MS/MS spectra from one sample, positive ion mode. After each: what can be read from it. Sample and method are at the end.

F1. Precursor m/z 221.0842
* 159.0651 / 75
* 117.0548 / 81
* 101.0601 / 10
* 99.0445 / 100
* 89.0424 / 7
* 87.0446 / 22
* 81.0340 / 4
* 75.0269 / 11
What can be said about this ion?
Ion formula probably C9H17O4S+. Observed at 0.6 min.
Annotated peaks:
159.0651 C7H11O4+ (C2H6S lost)
117.0548 C5H9O3+
101.0601 C5H9O2+
99.0445 C5H7O2+
89.0424 C4H9S+
87.0446 C4H7O2+
81.0340 C5H5O+
75.0269 C3H7S+
Possible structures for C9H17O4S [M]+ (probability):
CC(=O)OC(CC[S+](C)C)CC(=O)O (in silico) 5%
CC(=O)OCCOC(=O)CC[S+](C)C (in silico) 3%
CC(=O)OCC(C[S+](C)C)OC(C)=O (in silico) 3%
none of these 89%

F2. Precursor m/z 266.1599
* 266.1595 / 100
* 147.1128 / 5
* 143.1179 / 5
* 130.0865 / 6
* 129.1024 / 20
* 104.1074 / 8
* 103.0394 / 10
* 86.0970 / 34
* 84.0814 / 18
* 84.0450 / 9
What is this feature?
Losses from the precursor: C6H10O5 to 104.1074, C6H12O6 to 86.0970. Low-mass fragments fit 147.1128 C6H15N2O2+, 143.1179 C7H15N2O+, 130.0865 C6H12NO2+, 129.1024 C6H13N2O+, 104.1074 C5H14NO+, 103.0394 C4H7O3+, 86.0970 C5H12N+, 84.0814 C5H10N+, 84.0450 C4H6NO+. No formula scored well. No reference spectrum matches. Observed at 0.7 min.

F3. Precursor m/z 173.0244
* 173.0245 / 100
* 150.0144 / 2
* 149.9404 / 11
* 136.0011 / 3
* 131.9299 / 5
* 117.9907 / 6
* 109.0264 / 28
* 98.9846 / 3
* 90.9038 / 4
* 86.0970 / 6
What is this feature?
No formula scored well. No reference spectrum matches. Observed at 0.7 min.

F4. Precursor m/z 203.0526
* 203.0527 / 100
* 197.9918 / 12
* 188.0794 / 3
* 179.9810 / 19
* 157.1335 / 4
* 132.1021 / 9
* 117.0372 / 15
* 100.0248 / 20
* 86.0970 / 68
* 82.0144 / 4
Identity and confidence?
No formula scored well. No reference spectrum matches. Observed at 0.7 min.

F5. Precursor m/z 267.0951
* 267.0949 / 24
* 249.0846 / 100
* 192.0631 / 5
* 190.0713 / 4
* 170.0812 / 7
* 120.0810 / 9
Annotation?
Ion formula probably C10H16N2NaO5+. Observed at 0.7 min.
Annotated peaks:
267.0949 C10H16N2NaO5+ precursor
249.0846 C10H14N2NaO4+ (H2O lost)
192.0631 C8H11NNaO3+ (C2H5NO2 lost)
190.0713 C7H12NO5+ (C3H4NNa lost)
170.0812 C8H12NO3+ (C2H4NNaO2 lost)
120.0810 C8H10N+
Possible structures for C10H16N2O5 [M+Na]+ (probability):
Palythine, COC1=C(NCC(=O)O)CC(O)(CO)CC1=N 16%
none of these 84%

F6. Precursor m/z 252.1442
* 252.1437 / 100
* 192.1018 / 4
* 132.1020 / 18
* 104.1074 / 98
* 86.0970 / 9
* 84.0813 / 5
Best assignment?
C10H22NO6+; most likely C10H22NO6 as [M]+. No structure assigned. Observed at 0.7 min.
Annotated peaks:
252.1437 C10H22NO6+ precursor
132.1020 C6H14NO2+
104.1074 C5H14NO+
86.0970 C5H12N+
84.0813 C5H10N+
Possible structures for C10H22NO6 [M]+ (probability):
C[N+](C)(C)CCOC(=O)C(O)C(O)C(O)CO (in silico) 20%
none of these 80%

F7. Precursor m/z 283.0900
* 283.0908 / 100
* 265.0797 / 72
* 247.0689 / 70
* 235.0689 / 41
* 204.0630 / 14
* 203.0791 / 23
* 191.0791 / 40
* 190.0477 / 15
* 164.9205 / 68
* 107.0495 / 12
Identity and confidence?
Ion formula probably C10H16N2NaO6+. This ion alone may not settle the call. Observed at 0.7 min.
Annotated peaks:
283.0908 C10H16N2NaO6+ precursor
265.0797 C10H14N2NaO5+ (H2O lost)
235.0689 C9H12N2NaO4+ (CH4O2 lost)
204.0630 C9H11NNaO3+ (CH5NO3 lost)
203.0791 C9H12N2NaO2+ (CH4O4 lost)
191.0791 C8H12N2NaO2+ (C2H4O4 lost)
190.0477 C8H9NNaO3+ (C2H7NO3 lost)
107.0495 C7H7O+

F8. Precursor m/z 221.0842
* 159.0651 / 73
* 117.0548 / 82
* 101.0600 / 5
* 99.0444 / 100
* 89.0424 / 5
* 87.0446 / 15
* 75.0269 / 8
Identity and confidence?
Ion formula probably C9H17O4S+. Observed at 0.8 min.
Annotated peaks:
159.0651 C7H11O4+ (C2H6S lost)
117.0548 C5H9O3+
101.0600 C5H9O2+
99.0444 C5H7O2+
89.0424 C4H9S+
87.0446 C4H7O2+
75.0269 C3H7S+
Possible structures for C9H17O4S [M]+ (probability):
CC(=O)OC(CC[S+](C)C)CC(=O)O (in silico) 5%
CC(=O)OCCOC(=O)CC[S+](C)C (in silico) 3%
CC(=O)OCC(C[S+](C)C)OC(C)=O (in silico) 3%
none of these 89%

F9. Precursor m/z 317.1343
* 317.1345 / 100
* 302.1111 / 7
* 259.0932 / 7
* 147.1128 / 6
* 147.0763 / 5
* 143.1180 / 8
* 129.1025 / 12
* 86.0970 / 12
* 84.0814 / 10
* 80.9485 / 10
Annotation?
C13H21N2O7+; most likely C13H20N2O7 as [M+H]+. No structure assigned. Class: Carboxylic acids and derivatives. Observed at 0.8 min.
Annotated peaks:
317.1345 C13H21N2O7+ precursor
302.1111 C12H18N2O7+•
259.0932 C10H15N2O6+ (C3H6O lost)
147.1128 C6H15N2O2+
147.0763 C5H11N2O3+
143.1180 C7H15N2O+
129.1025 C6H13N2O+
86.0970 C5H12N+
84.0814 C5H10N+

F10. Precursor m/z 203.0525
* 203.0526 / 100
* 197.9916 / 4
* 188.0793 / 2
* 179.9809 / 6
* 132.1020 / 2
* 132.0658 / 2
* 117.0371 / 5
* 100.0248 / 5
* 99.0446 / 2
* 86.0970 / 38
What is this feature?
No formula scored well. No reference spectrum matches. Observed at 0.8 min.

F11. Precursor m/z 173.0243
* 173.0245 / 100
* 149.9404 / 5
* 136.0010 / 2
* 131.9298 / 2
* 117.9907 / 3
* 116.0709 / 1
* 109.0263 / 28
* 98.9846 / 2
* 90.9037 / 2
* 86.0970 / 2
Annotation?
Ion formula probably C5H10NaO3S+. Observed at 0.8 min.
Annotated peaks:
173.0245 C5H10NaO3S+ precursor
109.0263 C4H6NaO2+ (CH4OS lost)

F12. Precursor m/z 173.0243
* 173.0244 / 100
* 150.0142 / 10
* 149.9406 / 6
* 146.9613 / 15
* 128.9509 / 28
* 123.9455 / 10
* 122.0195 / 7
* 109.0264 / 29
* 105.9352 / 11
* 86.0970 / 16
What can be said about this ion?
No formula scored well. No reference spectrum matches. Observed at 0.9 min.

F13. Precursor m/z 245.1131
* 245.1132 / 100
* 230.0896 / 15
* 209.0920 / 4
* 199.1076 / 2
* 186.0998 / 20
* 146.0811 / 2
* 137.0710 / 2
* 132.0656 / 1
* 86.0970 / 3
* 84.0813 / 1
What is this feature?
[M+H]+ of C10H16N2O5, probably Palythine, COC1=C(NCC(=O)O)CC(O)(CO)CC1=N. Class: Carboxylic acids and derivatives. Observed at 0.9 min.
Annotated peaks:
245.1132 C10H17N2O5+ precursor
230.0896 C9H14N2O5+•
209.0920 C10H13N2O3+ (2 H2O lost)
199.1076 C9H15N2O3+ (CH2O2 lost)
146.0811 C6H12NO3+ (C4H5NO2 lost)
137.0710 C7H9N2O+
132.0656 C5H10NO3+
86.0970 C5H12N+
84.0813 C5H10N+
Possible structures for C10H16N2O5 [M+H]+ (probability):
Palythine, COC1=C(NCC(=O)O)CC(O)(CO)CC1=N 78%
none of these 22%

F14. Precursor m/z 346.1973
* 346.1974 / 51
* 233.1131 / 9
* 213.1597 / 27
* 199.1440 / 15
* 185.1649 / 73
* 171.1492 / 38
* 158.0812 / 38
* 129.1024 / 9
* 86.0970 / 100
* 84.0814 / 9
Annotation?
C15H28N3O6+; most likely C15H27N3O6 as [M+H]+. No structure assigned. Class: Polypeptides. Observed at 1.0 min.
Annotated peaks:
346.1974 C15H28N3O6+ precursor
233.1131 C9H17N2O5+
213.1597 C11H21N2O2+
199.1440 C10H19N2O2+
185.1649 C10H21N2O+
171.1492 C9H19N2O+
158.0812 C7H12NO3+
129.1024 C6H13N2O+
86.0970 C5H12N+
84.0814 C5H10N+
Possible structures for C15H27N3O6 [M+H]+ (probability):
Leu-Val-Asp, CC(C)CC(N)C(=O)NC(C(=O)NC(CC(=O)O)C(=O)O)C(C)C 30%
Ile-Val-Asp, CCC(C)C(N)C(=O)NC(C(=O)NC(CC(=O)O)C(=O)O)C(C)C 10%
none of these 60%

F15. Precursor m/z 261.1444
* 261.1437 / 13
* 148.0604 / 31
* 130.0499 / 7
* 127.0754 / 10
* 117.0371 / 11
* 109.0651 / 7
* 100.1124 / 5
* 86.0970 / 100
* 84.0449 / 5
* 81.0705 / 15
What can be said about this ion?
[M+H]+ of C11H20N2O5; probably Leu-Glu, CC(C)CC(N)C(=O)NC(CCC(=O)O)C(=O)O or a near isomer. Class: Carboxylic acids and derivatives. Observed at 1.0 min.
Annotated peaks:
261.1437 C11H21N2O5+ precursor
148.0604 C5H10NO4+
130.0499 C5H8NO3+
127.0754 C7H11O2+
109.0651 C7H9O+
100.1124 C6H14N+
86.0970 C5H12N+
84.0449 C4H6NO+
81.0705 C6H9+
Possible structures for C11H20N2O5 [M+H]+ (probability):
Leu-Glu, CC(C)CC(N)C(=O)NC(CCC(=O)O)C(=O)O 84%
none of these 16%

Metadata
Source given for the study: environmental samples
Acquired on: Q Exactive
Sample metadata: material: seawater dissolved organic matter; extract: PPL solid-phase extraction
Title: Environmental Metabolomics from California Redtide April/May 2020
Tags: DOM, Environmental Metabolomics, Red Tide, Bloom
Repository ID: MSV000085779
